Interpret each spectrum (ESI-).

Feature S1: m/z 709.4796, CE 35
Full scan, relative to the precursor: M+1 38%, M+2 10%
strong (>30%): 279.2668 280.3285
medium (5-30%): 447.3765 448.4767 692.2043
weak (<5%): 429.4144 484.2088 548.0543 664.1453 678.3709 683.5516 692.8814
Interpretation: Tentative composition C40H70O8P-. A better scan would help confirm this. Eluted at 5246 s.

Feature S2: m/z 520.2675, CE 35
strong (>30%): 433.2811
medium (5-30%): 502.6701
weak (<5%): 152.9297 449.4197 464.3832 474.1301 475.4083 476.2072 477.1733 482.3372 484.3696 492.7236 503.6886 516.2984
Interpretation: Ranked ion formulas (unconfirmed): C24H43NO9P- 0.57. If right, neutral C24H44NO9P, [M-H]-. The spectrum may be mixed. Eluted at 5220 s.

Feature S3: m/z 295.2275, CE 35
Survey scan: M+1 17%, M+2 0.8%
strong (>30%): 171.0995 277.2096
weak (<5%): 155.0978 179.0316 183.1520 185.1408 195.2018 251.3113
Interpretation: Tentative composition C18H31O3-. Some main peaks are unassigned, so the spectrum may be mixed. Eluted at 5261 s.

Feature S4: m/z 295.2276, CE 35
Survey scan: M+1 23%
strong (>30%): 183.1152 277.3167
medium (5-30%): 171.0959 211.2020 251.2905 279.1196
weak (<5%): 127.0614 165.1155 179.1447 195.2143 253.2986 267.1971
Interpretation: Tentative composition C18H31O3-. Some main peaks are unassigned, so the spectrum may be mixed. Eluted at 5227 s.

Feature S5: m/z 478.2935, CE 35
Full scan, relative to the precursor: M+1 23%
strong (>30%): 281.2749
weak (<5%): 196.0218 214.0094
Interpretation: Tentative composition C23H45NO7P-. A better scan would help confirm this. Eluted at 5216 s.

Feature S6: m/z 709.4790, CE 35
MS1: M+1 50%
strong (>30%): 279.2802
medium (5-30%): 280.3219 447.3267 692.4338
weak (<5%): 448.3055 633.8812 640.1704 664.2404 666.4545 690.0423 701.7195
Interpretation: Ranked ion formulas (unconfirmed): C42H65N2O7- 0.33. Eluted at 5215 s.

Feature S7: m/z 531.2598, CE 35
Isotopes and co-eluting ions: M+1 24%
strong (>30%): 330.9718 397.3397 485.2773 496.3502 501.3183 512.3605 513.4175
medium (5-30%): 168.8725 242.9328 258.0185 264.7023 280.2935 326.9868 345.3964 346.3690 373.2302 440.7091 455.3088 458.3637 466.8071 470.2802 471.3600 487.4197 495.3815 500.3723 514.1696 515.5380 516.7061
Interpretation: Tentative composition C29H39O9-. A better scan would help confirm this. Some main peaks are unassigned, so the spectrum may be mixed. Eluted at 5232 s.

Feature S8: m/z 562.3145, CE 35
strong (>30%): 347.3314 [C24H43O-] 365.3883
medium (5-30%): 269.1879 [C12H30O4P-]
weak (<5%): 214.1129 431.3171 440.1664 543.9415 544.5965
Interpretation: Tentative composition C27H49NO9P-. The spectrum may be mixed. Eluted at 5329 s.

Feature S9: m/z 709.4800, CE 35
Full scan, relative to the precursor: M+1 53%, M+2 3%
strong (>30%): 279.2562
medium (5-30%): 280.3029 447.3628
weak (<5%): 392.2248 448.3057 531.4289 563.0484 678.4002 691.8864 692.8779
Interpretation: Ranked ion formulas (unconfirmed): C42H65N2O7- 0.22. Eluted at 5282 s.

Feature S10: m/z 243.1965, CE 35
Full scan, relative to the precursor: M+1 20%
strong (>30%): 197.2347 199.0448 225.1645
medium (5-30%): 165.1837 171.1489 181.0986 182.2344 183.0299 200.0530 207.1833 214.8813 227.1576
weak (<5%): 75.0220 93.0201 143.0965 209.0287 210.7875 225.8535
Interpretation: Tentative composition C14H27O3-. Some main peaks are unassigned, so the spectrum may be mixed. Eluted at 5299 s.

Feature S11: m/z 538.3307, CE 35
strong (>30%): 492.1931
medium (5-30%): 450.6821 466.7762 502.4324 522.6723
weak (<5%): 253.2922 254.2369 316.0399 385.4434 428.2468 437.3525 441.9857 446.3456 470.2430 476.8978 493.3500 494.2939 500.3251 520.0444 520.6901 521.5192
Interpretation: Tentative composition C26H49O11-. The selected precursor is its M+1 isotope peak. Eluted at 5382 s.

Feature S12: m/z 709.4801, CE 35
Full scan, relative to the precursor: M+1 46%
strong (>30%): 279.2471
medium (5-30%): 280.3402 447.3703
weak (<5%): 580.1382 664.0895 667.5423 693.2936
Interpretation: Ranked ion formulas (unconfirmed): C40H70O8P- 0.79. If right, neutral C40H71O8P, [M-H]-. Eluted at 5366 s.

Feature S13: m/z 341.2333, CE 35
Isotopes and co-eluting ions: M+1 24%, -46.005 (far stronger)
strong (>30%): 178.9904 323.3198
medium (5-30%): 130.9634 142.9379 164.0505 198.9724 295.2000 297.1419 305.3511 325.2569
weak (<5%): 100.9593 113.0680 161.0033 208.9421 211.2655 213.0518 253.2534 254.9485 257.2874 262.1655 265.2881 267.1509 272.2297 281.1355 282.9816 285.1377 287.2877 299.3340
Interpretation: Tentative composition C19H33O5-. Another ion of the same compound would help confirm this. Some main peaks are unassigned, so the spectrum may be mixed. Eluted at 5257 s.

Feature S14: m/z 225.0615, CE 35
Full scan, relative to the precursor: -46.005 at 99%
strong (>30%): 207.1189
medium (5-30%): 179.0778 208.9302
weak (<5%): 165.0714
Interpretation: Tentative composition C7H13O8-. A better scan would help confirm this. Some main peaks are unassigned, so the spectrum may be mixed. Eluted at 5285 s.

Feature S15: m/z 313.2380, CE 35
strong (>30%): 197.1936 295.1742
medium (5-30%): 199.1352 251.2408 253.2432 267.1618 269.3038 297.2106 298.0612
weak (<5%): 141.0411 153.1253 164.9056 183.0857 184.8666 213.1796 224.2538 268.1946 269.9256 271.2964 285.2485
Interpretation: Tentative composition C18H33O4-. A better scan would help confirm this. Some main peaks are unassigned, so the spectrum may be mixed. Eluted at 5294 s.

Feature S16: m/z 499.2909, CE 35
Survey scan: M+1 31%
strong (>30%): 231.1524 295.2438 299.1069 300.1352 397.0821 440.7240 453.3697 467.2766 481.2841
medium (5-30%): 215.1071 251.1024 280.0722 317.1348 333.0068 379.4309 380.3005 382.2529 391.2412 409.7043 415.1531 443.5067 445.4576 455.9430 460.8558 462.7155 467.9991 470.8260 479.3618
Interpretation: Tentative composition C26H43O9-. Some main peaks are unassigned, so the spectrum may be mixed. Eluted at 5325 s.

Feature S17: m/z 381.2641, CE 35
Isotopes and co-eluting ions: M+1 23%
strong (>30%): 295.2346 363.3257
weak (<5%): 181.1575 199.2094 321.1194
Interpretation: The ion is C22H37O5-. Some main peaks are unassigned, so the spectrum may be mixed. Eluted at 5363 s.

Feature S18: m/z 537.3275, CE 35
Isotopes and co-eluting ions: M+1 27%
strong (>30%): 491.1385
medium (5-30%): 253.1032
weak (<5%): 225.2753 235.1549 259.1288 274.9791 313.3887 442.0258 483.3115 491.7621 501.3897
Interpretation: Tentative composition C26H49O11-. A better scan would help confirm this. Some main peaks are unassigned, so the spectrum may be mixed. Eluted at 5380 s.

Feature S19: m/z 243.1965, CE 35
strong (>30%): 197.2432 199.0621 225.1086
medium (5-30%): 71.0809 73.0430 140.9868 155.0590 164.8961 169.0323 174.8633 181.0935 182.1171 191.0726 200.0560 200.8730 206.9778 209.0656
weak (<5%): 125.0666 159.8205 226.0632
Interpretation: Tentative composition C14H27O3-. Some main peaks are unassigned, so the spectrum may be mixed. Eluted at 5249 s.

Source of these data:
Listed for the study as a whole: Petroselinum crispum, blank sample
Mass spectrometer: LTQ-FT (Thermo Fisher Scientific)
This injection: cultivar: Paramount; organism: Petroselinum crispum; treatment: cultivation shelf grown; tissue: shoot
Data set: LC-MS analysis of parsley
